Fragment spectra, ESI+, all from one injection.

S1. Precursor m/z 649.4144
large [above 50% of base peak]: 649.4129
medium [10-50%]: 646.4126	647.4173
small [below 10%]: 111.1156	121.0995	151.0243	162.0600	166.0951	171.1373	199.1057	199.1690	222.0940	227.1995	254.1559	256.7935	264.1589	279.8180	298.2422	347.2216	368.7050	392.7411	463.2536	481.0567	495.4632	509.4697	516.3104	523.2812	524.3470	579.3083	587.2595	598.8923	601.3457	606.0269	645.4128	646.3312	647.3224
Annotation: Tentative composition C31H62NaO12+. Another ion of the same compound would help confirm this. Retention 6.0 min.

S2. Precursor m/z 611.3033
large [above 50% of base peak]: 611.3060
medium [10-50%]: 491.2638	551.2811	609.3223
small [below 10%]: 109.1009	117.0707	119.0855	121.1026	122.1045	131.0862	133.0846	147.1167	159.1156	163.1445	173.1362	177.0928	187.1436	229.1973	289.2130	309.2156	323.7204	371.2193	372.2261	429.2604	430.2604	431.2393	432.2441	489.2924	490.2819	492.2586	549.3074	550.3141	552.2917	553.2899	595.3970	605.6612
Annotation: Tentative composition C29H48NaO12+. This scan alone may not settle the call. Confidence 0.81. Retention 6.0 min.
Peak formulas, by exact mass: m/z 611.3060 C29H48NaO12+ (precursor) | m/z 551.2811 C27H44NaO10+ (C2H4O2 lost) | m/z 492.2586 C23H40O11+• | m/z 491.2638 C27H39O8+ (C2H9NaO4 lost) | m/z 489.2924 C21H45O12+ (C8H3Na lost) | m/z 431.2393 C23H36NaO6+ (C6H12O6 lost) | m/z 371.2193 C21H32NaO4+ | m/z 289.2130 C17H30NaO2+ | m/z 159.1156 C12H15+ | m/z 147.1167 C11H15+ | m/z 131.0862 C10H11+ | m/z 119.0855 C9H11+ | m/z 109.1009 C8H13+

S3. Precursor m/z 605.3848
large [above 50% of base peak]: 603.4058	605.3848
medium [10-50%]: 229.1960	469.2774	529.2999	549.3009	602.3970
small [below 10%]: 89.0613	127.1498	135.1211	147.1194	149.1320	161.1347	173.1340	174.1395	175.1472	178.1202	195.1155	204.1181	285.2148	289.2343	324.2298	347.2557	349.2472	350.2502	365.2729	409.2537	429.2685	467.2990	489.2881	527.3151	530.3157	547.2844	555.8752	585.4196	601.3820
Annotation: Tentative composition C29H58NaO11+. Another ion of the same compound would help confirm this. Retention 6.0 min.

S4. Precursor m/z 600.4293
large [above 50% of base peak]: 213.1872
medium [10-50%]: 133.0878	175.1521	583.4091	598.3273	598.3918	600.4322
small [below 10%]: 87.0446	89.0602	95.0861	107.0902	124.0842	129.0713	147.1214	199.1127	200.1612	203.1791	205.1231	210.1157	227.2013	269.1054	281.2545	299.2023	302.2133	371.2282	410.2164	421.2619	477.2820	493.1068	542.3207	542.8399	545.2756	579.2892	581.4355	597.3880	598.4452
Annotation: Composition C29H62NO11+; not identified further. This scan alone may not settle the call. Much of the strong signal is not assigned to this ion. Retention 6.0 min.

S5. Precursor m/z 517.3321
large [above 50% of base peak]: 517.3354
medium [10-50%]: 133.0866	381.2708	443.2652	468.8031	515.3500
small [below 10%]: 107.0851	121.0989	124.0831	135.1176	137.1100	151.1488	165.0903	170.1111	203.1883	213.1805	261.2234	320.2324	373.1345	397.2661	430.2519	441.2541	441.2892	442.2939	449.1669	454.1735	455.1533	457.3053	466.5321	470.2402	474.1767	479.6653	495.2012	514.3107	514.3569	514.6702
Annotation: By mass alone: 151.1488 C11H19+, 135.1176 C10H15+, 107.0851 C8H11+. Formula: undetermined. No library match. Retention 6.0 min.

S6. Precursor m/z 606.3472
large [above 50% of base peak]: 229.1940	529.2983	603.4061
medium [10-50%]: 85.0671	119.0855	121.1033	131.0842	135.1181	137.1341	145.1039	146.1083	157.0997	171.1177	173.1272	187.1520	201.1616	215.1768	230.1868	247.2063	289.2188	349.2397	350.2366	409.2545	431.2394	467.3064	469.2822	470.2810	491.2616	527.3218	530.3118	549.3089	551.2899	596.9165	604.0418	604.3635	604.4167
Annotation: Tentative composition C29H52NO12+. This scan alone may not settle the call. Retention 6.0 min.

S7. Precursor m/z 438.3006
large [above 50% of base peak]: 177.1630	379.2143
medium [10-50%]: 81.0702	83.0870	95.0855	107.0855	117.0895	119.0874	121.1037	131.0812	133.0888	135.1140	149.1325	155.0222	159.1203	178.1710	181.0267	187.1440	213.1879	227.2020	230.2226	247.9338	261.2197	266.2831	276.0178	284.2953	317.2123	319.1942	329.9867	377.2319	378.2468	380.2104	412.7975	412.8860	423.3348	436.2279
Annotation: By mass alone: 149.1325 C11H17+, 131.0812 C5H11N2O2+, 107.0855 C8H11+, 95.0855 C7H11+, 81.0702 C6H9+. Formula: undetermined. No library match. Retention 6.0 min.

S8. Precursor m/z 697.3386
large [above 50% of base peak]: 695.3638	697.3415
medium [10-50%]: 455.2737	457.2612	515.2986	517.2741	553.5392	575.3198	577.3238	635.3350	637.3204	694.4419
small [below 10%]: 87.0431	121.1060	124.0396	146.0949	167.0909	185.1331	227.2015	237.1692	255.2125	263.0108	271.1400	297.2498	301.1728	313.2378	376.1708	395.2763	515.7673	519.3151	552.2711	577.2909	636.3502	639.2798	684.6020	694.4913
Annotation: Tentative composition C33H54NaO14+. This scan alone may not settle the call. Retention 6.0 min.

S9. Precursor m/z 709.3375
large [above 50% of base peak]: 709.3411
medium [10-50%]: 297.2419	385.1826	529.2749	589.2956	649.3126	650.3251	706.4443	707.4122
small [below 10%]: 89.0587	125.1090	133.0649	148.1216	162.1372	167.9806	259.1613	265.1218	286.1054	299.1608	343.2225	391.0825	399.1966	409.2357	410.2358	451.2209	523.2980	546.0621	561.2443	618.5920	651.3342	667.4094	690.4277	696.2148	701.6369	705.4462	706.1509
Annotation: Tentative composition C34H54NaO14+. This scan alone may not settle the call. Retention 6.0 min.

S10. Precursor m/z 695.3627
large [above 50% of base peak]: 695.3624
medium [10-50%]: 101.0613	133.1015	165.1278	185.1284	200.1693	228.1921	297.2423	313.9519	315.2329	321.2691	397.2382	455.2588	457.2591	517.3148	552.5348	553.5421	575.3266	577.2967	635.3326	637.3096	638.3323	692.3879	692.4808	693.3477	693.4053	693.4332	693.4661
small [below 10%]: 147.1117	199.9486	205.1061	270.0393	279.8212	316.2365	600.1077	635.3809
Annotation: Composition C36H55O13+; not identified further. This scan alone may not settle the call. Retention 6.0 min.

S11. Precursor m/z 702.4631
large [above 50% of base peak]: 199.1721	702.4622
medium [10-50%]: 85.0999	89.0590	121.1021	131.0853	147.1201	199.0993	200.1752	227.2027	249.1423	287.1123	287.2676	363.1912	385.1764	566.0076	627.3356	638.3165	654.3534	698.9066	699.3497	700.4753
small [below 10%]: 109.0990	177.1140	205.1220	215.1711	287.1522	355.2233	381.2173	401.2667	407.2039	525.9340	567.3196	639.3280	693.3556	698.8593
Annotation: Tentative composition C33H68NO14+. This scan alone may not settle the call. Retention 6.1 min.

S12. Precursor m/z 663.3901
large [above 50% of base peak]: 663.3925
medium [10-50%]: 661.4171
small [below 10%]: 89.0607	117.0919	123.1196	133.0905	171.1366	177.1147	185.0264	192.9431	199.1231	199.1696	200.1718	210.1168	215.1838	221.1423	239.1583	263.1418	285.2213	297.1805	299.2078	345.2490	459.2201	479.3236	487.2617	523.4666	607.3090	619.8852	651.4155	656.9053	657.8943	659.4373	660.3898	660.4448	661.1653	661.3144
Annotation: Tentative composition C33H59O13+. This scan alone may not settle the call. Retention 6.1 min.

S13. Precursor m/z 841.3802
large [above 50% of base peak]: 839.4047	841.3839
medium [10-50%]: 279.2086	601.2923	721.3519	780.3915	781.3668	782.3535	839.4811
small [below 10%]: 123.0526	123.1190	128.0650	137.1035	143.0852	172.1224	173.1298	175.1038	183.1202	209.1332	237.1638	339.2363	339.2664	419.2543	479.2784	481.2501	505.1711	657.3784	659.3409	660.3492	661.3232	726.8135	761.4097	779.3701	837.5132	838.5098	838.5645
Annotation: Tentative composition C39H62NaO18+. Another ion of the same compound would help confirm this. Retention 6.1 min.

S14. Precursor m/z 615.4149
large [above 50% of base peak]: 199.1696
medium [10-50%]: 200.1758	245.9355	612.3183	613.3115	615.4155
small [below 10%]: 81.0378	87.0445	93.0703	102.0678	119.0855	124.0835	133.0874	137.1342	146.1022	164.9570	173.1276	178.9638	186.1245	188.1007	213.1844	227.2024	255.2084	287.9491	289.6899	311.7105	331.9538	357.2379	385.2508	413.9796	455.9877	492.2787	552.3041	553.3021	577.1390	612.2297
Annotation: By mass alone: 119.0855 C9H11+, 93.0703 C7H9+, 87.0445 C4H7O2+. Formula: undetermined. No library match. Retention 6.1 min.

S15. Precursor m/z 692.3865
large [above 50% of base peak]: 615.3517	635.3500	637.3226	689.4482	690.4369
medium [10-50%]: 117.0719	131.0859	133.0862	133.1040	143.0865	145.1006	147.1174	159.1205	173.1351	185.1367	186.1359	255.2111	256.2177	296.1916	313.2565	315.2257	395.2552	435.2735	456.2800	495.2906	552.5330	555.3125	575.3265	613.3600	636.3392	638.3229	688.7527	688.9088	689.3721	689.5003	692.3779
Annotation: Tentative composition C33H58NO14+. This scan alone may not settle the call. Retention 6.1 min.

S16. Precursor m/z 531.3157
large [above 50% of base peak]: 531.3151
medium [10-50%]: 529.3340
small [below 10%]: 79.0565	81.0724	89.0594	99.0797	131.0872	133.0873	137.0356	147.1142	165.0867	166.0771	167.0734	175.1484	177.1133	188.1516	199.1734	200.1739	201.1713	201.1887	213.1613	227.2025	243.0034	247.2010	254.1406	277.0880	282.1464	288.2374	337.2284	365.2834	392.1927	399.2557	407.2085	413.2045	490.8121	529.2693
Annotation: Tentative composition C27H47O10+. This scan alone may not settle the call. Retention 6.1 min.

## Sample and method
Source: Homo sapiens
Acquired on: maXis impact HD
Study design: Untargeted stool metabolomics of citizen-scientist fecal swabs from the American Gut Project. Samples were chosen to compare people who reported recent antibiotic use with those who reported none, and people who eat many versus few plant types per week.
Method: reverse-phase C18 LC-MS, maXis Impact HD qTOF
Material: stool (fecal swab)
Extract: 90% ethanol-water
Project: American Gut Phase 1 - Metabolomics
Keywords: human, stool, fecal, metabolome
